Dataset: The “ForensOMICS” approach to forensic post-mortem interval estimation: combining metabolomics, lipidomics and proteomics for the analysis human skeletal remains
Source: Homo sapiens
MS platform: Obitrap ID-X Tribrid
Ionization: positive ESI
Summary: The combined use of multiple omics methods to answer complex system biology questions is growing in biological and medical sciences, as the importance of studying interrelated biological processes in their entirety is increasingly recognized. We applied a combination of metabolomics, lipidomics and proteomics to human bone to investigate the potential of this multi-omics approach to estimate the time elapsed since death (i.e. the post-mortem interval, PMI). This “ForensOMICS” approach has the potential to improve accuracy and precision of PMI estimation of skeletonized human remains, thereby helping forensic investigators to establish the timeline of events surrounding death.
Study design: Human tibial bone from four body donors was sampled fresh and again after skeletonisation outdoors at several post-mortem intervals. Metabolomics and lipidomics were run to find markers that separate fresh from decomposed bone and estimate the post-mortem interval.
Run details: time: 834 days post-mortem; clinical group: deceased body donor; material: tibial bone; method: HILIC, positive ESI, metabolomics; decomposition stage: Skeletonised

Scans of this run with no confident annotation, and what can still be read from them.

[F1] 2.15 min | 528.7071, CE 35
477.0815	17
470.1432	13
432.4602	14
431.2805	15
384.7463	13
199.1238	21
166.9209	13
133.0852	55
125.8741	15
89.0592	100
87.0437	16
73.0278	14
Formula: undetermined. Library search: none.

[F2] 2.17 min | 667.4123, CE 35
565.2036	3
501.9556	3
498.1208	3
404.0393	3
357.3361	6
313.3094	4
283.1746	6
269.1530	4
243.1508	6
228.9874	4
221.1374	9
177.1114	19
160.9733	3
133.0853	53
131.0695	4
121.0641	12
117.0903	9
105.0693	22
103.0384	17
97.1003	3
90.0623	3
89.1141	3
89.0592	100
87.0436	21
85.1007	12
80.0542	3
Formula: undetermined. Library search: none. The spectrum may be mixed.

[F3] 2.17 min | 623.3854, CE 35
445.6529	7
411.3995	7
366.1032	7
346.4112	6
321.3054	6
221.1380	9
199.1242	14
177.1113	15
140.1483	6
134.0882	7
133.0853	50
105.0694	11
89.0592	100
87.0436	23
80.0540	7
Likely multiply charged ion. Another ion of the same compound would help confirm this. (p = 0.90) The spectrum may be mixed.

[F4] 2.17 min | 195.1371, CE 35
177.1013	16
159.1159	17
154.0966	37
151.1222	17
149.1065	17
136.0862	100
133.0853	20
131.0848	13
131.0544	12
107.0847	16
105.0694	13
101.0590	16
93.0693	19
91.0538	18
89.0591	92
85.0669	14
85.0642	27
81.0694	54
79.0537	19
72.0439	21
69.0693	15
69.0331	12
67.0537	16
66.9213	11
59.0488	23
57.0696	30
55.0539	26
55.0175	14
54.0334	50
Ion C12H19O2+, likely [M+H]+ of C12H18O2; structure open. (p = 0.80) The spectrum may be mixed.
Annotated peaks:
- 55.0175 = C3H3O+ (loss of C9H16O)
- 55.0539 = C4H7+ (loss of C8H12O2)
- 57.0696 = C4H9+ (loss of C8H10O2)
- 59.0488 = C3H7O+ (loss of C9H12O)
- 67.0537 = C5H7+ (loss of C7H12O2)
- 69.0331 = C4H5O+ (loss of C8H14O)
- 69.0693 = C5H9+ (loss of C7H10O2)
- 79.0537 = C6H7+ (loss of C6H12O2)
- 81.0694 = C6H9+ (loss of C6H10O2)
- 85.0642 = C5H9O+ (loss of C7H10O)
- 91.0538 = C7H7+ (loss of C5H12O2)
- 93.0693 = C7H9+ (loss of C5H10O2)
- 101.0590 = C5H9O2+ (loss of C7H10)
- 105.0694 = C8H9+ (loss of C4H10O2)
- 107.0847 = C8H11+ (loss of C4H8O2)
- 131.0848 = C10H11+ (loss of C2H8O2)
- 159.1159 = C12H15+ (loss of 2 H2O)

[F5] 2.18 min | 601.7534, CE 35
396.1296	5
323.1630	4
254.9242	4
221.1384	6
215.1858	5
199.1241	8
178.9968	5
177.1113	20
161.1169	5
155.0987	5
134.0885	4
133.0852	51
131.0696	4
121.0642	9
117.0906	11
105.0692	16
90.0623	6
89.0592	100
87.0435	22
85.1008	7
Formula: undetermined. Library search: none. The spectrum may be mixed.

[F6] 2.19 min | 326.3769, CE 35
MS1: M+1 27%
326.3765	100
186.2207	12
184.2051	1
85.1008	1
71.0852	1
Likely Didecyl-dimethylammonium, CCCCCCCCCC[N+](C)(C)CCCCCCCCCC or a close isomer (C22H48N, [M]+). (p = 0.76).
Annotated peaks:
- 71.0852 = C5H11+
- 85.1008 = C6H13+
- 184.2051 = C12H26N+ (loss of C10H22)
- 186.2207 = C12H28N+ (loss of C10H20)
- 326.3765 = C22H48N+ (precursor)
Possible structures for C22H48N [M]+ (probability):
- 0.76 Didecyl-dimethylammonium, CCCCCCCCCC[N+](C)(C)CCCCCCCCCC
- 0.03 decyl-dimethyl-(8-methylnonyl)azanium, CCCCCCCCCC[N+](C)(C)CCCCCCCC(C)C
- 0.21 not listed

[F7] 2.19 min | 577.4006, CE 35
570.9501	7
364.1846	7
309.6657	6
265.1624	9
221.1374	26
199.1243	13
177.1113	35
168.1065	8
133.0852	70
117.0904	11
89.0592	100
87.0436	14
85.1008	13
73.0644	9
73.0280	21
Formula: undetermined. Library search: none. The spectrum may be mixed.

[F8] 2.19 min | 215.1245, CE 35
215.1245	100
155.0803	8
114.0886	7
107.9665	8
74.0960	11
The ion is C9H20NaO4+. Another ion of the same compound would help confirm this.

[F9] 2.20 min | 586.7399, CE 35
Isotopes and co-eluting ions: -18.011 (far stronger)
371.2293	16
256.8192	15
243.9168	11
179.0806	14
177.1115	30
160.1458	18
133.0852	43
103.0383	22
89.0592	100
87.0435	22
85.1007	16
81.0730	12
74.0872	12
Likely multiply charged ion. Another ion of the same compound would help confirm this. (p = 0.90)

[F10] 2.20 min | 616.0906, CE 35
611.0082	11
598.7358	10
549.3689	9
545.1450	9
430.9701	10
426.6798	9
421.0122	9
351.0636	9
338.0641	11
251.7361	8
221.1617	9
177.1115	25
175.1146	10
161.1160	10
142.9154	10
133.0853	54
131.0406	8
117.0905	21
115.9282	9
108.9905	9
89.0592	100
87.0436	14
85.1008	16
Formula: undetermined. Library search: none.

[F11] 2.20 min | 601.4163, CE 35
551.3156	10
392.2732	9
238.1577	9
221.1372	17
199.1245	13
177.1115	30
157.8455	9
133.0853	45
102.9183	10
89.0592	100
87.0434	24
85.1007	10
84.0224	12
Likely multiply charged ion. Another ion of the same compound would help confirm this. (p = 0.90) The spectrum may be mixed.

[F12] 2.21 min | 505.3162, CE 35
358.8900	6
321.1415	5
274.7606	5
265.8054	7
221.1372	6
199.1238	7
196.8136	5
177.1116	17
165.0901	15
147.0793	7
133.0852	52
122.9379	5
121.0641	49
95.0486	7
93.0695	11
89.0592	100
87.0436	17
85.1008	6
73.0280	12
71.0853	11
Formula: undetermined. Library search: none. The spectrum may be mixed.

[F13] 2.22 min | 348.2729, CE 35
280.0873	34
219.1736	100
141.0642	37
Best ion formula, uncertain: C18H38NO5+. (p = 0.60).
Annotated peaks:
- 219.1736 = C15H23O+ (loss of C3H15NO4)

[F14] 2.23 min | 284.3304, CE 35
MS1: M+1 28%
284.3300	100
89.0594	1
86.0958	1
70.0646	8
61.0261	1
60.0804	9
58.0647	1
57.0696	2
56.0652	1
[M]+ of C19H42N; a weak lead is cetrimonium, CCCCCCCCCCCCCCCC[N+](C)(C)C or something close to it. Class: Organonitrogen compounds. (p = 0.54).
Annotated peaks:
- 57.0696 = C4H9+
- 58.0647 = C3H8N+
- 60.0804 = C3H10N+
- 86.0958 = C5H12N+ (loss of C14H30)
- 284.3300 = C19H42N+ (precursor)
Possible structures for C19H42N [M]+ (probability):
- 0.54 cetrimonium, CCCCCCCCCCCCCCCC[N+](C)(C)C
- 0.08 trimethyl(4,8,12-trimethyltridecyl)azanium, CC(C)CCCC(C)CCCC(C)CCC[N+](C)(C)C
- 0.38 not listed

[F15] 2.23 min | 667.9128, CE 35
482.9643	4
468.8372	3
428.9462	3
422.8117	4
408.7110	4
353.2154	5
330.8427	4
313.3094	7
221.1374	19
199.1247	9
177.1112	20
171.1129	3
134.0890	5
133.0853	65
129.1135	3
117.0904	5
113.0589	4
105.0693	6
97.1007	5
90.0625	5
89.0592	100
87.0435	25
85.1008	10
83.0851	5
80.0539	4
Formula: undetermined. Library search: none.

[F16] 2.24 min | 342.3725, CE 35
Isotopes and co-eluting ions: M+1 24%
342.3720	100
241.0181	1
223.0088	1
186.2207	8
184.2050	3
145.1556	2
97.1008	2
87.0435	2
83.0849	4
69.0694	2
Ion C22H48NO+, likely [M]+ of C22H48NO; structure open. (p = 0.77).
Annotated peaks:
- 69.0694 = C5H9+
- 83.0849 = C6H11+
- 97.1008 = C7H13+
- 184.2050 = C12H26N+ (loss of C10H22O)
- 186.2207 = C12H28N+ (loss of C10H20O)
- 342.3720 = C22H48NO+ (precursor)
Possible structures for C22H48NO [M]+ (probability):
- 0.06 CCCCCCCCCC[N+](C)(C)CCCCCCCCCCO (in silico)
- 0.04 decyl-(2-hydroxydecyl)-dimethylazanium, CCCCCCCCCC[N+](C)(C)CC(O)CCCCCCCC
- 0.90 not listed
